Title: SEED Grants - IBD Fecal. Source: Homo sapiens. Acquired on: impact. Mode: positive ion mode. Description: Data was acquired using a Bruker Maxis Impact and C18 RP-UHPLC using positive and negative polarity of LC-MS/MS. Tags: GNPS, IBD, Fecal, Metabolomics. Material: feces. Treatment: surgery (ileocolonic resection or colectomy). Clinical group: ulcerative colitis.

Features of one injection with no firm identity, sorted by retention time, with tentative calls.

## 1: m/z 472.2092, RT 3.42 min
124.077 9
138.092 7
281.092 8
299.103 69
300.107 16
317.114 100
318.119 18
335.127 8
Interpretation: Tentative composition C24H30N3O7+. Confidence 0.51.
Assigned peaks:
335.127 C16H19N2O6+
317.114 C16H17N2O5+
299.103 C16H15N2O4+
138.092 C8H12NO+
124.077 C7H10NO+

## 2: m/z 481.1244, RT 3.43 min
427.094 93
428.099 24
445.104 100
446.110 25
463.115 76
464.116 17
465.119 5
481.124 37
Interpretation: Losses from the precursor: H2O to 463.115, 2 H2O to 445.104, 3 H2O to 427.094. Formula candidates: C18H25O15+, score 0.15.

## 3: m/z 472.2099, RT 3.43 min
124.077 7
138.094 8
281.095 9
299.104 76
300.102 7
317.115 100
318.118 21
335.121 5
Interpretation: Tentative composition C24H30N3O7+. Confidence 0.51.
Assigned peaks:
317.115 C16H17N2O5+
299.104 C16H15N2O4+
281.095 C16H13N2O3+
124.077 C7H10NO+

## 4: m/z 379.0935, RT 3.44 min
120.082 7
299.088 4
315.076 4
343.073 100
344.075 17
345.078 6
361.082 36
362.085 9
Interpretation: Tentative composition C20H15N2O6+. Confidence 0.64.
Possible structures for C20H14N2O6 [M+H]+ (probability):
O=C1C=C(Nc2ccccc2C(=O)O)C(=O)C=C1Nc1ccccc1C(=O)O (0.34)
O=C(O)c1cc(N=C2C=CC(=Nc3ccc(O)c(C(=O)O)c3)C=C2)ccc1O (in silico) (0.05)
something else (0.61)
Assigned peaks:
361.082 C20H13N2O5+ (H2O lost)
343.073 C20H11N2O4+ (2 H2O lost)

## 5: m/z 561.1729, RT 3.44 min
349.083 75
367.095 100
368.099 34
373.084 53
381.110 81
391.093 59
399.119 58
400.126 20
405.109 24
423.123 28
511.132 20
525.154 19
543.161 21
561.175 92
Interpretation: Losses from the precursor: H2O to 543.161, 2 H2O to 525.154, C6H10O5 to 399.119, C6H12O6 to 381.110. Formula candidates: C26H29N2O12+, score 0.45.

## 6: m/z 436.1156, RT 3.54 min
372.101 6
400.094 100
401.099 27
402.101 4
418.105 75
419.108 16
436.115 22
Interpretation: Losses from the precursor: H2O to 418.105, 2 H2O to 400.094.

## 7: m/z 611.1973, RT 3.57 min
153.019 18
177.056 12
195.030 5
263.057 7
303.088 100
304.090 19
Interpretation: Tentatively Hesperidin, COc1ccc(C2CC(=O)c3c(O)cc(OC4OC(COC5OC(C)C(O)C(O)C5O)C(O)C(O)C4O)cc3O2)cc1O or a related isomer (C28H34O15, [M+H]+). Likely class: Flavonoids. Confidence 0.52.
Possible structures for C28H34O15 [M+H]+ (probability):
Hesperidin, COc1ccc(C2CC(=O)c3c(O)cc(OC4OC(COC5OC(C)C(O)C(O)C5O)C(O)C(O)C4O)cc3O2)cc1O (0.52)
Neohesperidin, COc1ccc(C2CC(=O)c3c(O)cc(OC4OC(CO)C(O)C(O)C4OC4OC(C)C(O)C(O)C4O)cc3O2)cc1O (0.15)
something else (0.33)
Assigned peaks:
303.088 C16H15O6+
263.057 C13H11O6+
195.030 C9H7O5+
177.056 C10H9O3+
153.019 C7H5O4+

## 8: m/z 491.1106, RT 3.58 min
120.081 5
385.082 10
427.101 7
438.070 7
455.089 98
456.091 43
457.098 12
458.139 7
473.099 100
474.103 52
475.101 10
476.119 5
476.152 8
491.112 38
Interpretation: Losses from the precursor: H2O to 473.099, 2 H2O to 455.089. Low-mass fragments fit 120.081 C8H10N+.
